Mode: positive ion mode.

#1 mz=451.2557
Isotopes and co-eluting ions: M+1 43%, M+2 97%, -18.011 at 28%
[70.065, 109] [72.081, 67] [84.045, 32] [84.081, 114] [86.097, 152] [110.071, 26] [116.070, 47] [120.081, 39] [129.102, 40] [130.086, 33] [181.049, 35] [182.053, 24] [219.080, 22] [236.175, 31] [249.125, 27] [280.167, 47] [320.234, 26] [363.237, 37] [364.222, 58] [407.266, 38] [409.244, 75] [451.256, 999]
Neutral losses: CO2 to 407.266. Small ions: 130.086 C6H12NO2+, 129.102 C6H13N2O+, 120.081 C8H10N+, 116.070 C5H10NO2+, 110.071 C5H8N3+, 86.097 C5H12N+, 84.081 C5H10N+, 84.045 C4H6NO+, 72.081 C4H10N+, 70.065 C4H8N+. Possible markers: 120.081 (phenylalanine immonium), 110.071 (histidine immonium), 86.097 (leucine or isoleucine immonium). No confident formula. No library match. tR 5.8 min. Energy setting: 30.

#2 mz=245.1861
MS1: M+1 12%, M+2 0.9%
[69.070, 41][C5H9+ (C7H16N2O3 lost)] [86.097, 999][C5H12N+ (C7H13NO3 lost)] [132.102, 31] [199.181, 29] [245.186, 174][C12H25N2O3+ (precursor)]
Tentatively H-Leu-Ile-OH, CCC(C)C(NC(=O)C(N)CC(C)C)C(=O)O or a related isomer (C12H24N2O3, [M+H]+). Class: Carboxylic acids and derivatives. tR 5.9 min. Energy setting: 30.
Ranked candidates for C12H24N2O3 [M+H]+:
Isoleucylisoleucine, CCC(C)C(N)C(=O)NC(C(=O)O)C(C)CC (0.06)
Leucylleucine, CC(C)CC(N)C(=O)NC(CC(C)C)C(=O)O (0.05)
H-Leu-Ile-OH, CCC(C)C(NC(=O)C(N)CC(C)C)C(=O)O (0.05)
H-Ile-Leu-OH, CCC(C)C(N)C(=O)NC(CC(C)C)C(=O)O (0.04)
something else (0.80)

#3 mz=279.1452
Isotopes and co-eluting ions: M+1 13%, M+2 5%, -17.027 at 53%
[70.065, 20] [72.081, 13] [84.081, 19] [86.072, 10] [86.097, 19] [114.066, 999][C4H8N3O+ (C9H11NO2 lost)] [115.070, 16] [120.081, 22] [149.024, 23] [166.086, 48][C9H12NO2+ (C4H7N3O lost)] [237.124, 28] [279.145, 438][C13H19N4O3+ (precursor)]
Likely CN(CC(=O)NC(Cc1ccccc1)C(=O)O)C(=N)N or a close isomer (C13H18N4O3, [M+H]+). tR 5.9 min. Energy setting: 30.
Ranked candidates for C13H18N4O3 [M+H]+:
CN(CC(=O)NC(Cc1ccccc1)C(=O)O)C(=N)N (0.71)
something else (0.29)

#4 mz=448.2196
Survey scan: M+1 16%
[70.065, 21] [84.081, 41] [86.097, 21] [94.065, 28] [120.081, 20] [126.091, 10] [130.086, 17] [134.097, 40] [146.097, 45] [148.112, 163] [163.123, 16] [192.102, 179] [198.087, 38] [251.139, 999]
Small ions: 148.112 C10H14N+. No confident formula. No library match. tR 5.9 min. Energy setting: 30.

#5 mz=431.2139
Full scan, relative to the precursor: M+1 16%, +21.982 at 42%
[70.065, 174][C4H8N+] [72.081, 297][C4H10N+] [84.045, 78][C4H6NO+] [84.081, 479][C5H10N+] [86.097, 742][C5H12N+] [102.055, 83][C4H8NO2+] [116.070, 120][C5H10NO2+] [128.071, 53][C6H10NO2+] [129.102, 144][C6H13N2O+] [147.113, 53][C6H15N2O2+] [157.134, 91][C8H17N2O+] [187.072, 61][C7H11N2O4+] [201.123, 107][C9H17N2O3+] [203.139, 70][C9H19N2O3+] [221.128, 644][C12H17N2O2+] [284.161, 165][C13H22N3O4+ (C5H9NO4 lost)] [298.139, 62][C13H20N3O5+ (C5H11NO3 lost)] [308.161, 60][C15H22N3O4+ (C3H9NO4 lost)] [326.171, 999][C15H24N3O5+ (C3H7NO3 lost)] [389.203, 97][C16H29N4O7+ (C2H2O lost)] [413.203, 203][C18H29N4O7+ (H2O lost)] [431.210, 141][C18H31N4O8+ (precursor)]
Likely formula C18H30N4O8 ([M+H]+, ion C18H31N4O8+). tR 5.9 min. Energy setting: 30.

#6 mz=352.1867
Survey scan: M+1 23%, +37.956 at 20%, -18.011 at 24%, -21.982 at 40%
[60.045, 57][C2H6NO+] [70.065, 234][C4H8N+] [72.081, 140][C4H10N+] [74.060, 42][C3H8NO+] [75.056, 109][C2H7N2O+] [84.081, 217][C5H10N+] [86.097, 629][C5H12N+] [87.056, 54][C3H7N2O+] [102.056, 44][C4H8NO2+] [110.071, 56][C5H8N3+] [116.071, 110][C5H10NO2+] [120.080, 60][C8H10N+] [129.103, 69][C6H13N2O+] [130.087, 67][C6H12NO2+] [136.076, 213][C8H10NO+] [143.118, 999][C7H15N2O+] [165.055, 167][C9H9O3+ (C8H17N3O2 lost)] [171.113, 309][C8H15N2O2+ (C9H11NO3 lost)] [182.081, 368][C9H12NO3+ (C8H14N2O2 lost)] [219.114, 42] [292.168, 83] [352.188, 249][C17H26N3O5+ (precursor)]
Tentatively Gly-Ile-Tyr, CCC(C)C(NC(=O)CN)C(=O)NC(Cc1ccc(O)cc1)C(=O)O or a related isomer (C17H25N3O5, [M+H]+). tR 5.9 min. Energy setting: 30.
Ranked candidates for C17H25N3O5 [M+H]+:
Gly-Leu-Tyr, CC(C)CC(NC(=O)CN)C(=O)NC(Cc1ccc(O)cc1)C(=O)O (0.20)
Gly-Ile-Tyr, CCC(C)C(NC(=O)CN)C(=O)NC(Cc1ccc(O)cc1)C(=O)O (0.12)
something else (0.68)

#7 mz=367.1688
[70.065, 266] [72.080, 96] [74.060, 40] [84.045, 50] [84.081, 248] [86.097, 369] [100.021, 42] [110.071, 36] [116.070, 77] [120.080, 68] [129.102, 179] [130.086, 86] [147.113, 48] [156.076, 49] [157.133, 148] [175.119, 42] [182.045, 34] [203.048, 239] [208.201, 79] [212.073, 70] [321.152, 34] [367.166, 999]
Tentatively Glu-Ala-Phe, CC(NC(=O)C(N)CCC(=O)O)C(=O)NC(Cc1ccccc1)C(=O)O or a related isomer (C17H23N3O6, [M+H]+). What was isolated is the M+1 isotope of that ion. tR 5.9 min. Energy setting: 30.

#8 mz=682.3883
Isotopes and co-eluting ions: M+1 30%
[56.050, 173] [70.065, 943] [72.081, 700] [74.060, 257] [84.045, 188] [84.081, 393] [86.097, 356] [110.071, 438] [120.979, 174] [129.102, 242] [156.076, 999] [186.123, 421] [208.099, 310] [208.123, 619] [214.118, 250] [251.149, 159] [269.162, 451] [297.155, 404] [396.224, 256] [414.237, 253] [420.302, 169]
Small ions: 156.076 C6H10N3O2+, 129.102 C6H13N2O+, 110.071 C5H8N3+, 86.097 C5H12N+, 84.081 C5H10N+, 84.045 C4H6NO+, 74.060 C3H8NO+, 72.081 C4H10N+, 70.065 C4H8N+, 56.050 C3H6N+. Possible markers: 110.071 (histidine immonium), 86.097 (leucine or isoleucine immonium), 84.081 (lysine or pipecolate immonium). No confident formula. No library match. tR 5.9 min. Energy setting: 30.

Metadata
Instrument: Thermo Q Exactive Orbitrap
Run type: pooled QC
Run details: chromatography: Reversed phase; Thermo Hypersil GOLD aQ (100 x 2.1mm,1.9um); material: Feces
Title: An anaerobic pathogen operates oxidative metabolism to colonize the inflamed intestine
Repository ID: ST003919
